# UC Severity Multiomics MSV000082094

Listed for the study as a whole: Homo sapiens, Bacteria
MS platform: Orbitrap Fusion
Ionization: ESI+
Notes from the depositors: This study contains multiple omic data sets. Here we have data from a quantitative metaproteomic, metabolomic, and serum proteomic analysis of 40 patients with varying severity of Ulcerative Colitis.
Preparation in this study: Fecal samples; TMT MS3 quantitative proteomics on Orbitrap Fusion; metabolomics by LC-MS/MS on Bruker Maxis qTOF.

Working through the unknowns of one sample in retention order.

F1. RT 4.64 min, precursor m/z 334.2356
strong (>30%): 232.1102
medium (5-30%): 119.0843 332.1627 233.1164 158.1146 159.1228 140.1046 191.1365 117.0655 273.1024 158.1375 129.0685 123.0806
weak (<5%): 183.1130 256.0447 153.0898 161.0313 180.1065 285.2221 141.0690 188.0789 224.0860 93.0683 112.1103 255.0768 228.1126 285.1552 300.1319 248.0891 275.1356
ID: Ion formula probably C20H32NO3+.

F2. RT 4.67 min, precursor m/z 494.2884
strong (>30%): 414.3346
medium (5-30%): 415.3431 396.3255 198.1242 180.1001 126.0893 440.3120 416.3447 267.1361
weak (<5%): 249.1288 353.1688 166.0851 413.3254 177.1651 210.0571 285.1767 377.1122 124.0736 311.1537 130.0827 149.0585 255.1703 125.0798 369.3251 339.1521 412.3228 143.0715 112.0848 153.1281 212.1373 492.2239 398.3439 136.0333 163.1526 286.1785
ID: Ion C27H44NO5S+, likely [M+H]+ of C27H43NO5S; structure open. A better scan would help confirm this. Confidence 0.74.
Peak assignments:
- 414.3346 = C27H44NO2+
- 396.3255 = C27H42NO+
- 267.1361 = C18H19O2+
- 210.0571 = C10H12NO2S+
- 166.0851 = C9H12NO2+

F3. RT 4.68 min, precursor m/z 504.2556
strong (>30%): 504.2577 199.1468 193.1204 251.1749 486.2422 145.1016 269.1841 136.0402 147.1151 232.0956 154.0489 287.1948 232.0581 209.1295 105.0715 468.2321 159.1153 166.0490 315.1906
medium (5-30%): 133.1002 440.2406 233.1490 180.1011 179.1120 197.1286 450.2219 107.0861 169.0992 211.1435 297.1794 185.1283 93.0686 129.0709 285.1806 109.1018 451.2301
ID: Losses from the precursor: CH2O2 + H2O to 440.2406. Fragments with one fitting formula: 133.1002 C10H13+.

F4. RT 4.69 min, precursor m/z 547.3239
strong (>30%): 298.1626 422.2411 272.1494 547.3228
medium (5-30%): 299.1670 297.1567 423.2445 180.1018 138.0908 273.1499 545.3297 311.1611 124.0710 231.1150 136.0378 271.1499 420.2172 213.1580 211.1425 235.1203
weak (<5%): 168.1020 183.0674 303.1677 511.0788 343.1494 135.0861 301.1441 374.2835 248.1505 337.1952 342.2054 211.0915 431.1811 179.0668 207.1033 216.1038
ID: Ion C32H43N4O4+, likely [M+H]+ of C32H42N4O4; structure open. A better scan would help confirm this. Confidence 0.71.
Peak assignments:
- 547.3228 = C32H43N4O4+ (precursor)
- 422.2411 = C25H32N3O3+
- 420.2172 = C26H30NO4+
- 374.2835 = C27H36N+
- 342.2054 = C21H28NO3+
- 337.1952 = C26H25+
- 301.1441 = C19H17N4+
- 298.1626 = C13H22N4O4+•
- 211.1425 = C11H19N2O2+
- 180.1018 = C10H14NO2+
- 168.1020 = C9H14NO2+
- 138.0908 = C8H12NO+

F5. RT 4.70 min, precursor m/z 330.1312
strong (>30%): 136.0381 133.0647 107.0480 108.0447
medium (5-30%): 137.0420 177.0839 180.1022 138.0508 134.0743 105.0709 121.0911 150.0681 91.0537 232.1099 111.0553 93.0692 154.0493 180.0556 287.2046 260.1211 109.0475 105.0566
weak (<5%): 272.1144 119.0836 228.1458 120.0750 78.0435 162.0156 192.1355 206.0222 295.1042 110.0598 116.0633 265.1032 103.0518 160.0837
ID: Fragments with one fitting formula: 154.0493 C7H8NO3+, 111.0553 C5H7N2O+, 108.0447 C6H6NO+, 93.0692 C7H9+, 91.0537 C7H7+.

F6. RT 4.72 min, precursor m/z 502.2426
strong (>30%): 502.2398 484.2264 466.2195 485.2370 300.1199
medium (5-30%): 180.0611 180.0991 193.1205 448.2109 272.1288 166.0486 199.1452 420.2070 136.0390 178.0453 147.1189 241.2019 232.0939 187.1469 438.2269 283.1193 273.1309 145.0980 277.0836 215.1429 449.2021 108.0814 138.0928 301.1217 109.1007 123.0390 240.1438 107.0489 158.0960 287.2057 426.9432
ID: Fragments with one fitting formula: 158.0960 C11H12N+, 109.1007 C8H13+, 107.0489 C7H7O+.

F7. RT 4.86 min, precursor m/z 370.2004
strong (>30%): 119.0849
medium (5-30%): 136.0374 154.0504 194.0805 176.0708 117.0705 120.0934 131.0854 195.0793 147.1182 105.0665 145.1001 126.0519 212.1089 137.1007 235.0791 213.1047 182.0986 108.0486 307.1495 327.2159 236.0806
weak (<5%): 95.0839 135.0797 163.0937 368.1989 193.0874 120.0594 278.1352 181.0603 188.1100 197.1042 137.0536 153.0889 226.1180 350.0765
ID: Fragments with one fitting formula: 145.1001 C11H13+, 131.0854 C10H11+, 119.0849 C9H11+.

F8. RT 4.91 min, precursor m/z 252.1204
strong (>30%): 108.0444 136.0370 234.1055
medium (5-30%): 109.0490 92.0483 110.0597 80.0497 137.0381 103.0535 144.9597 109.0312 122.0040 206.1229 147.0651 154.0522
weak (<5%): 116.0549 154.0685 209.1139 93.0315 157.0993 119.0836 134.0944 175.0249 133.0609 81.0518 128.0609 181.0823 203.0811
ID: Ion C13H18NO4+, likely [M+H]+ of C13H17NO4; structure open.
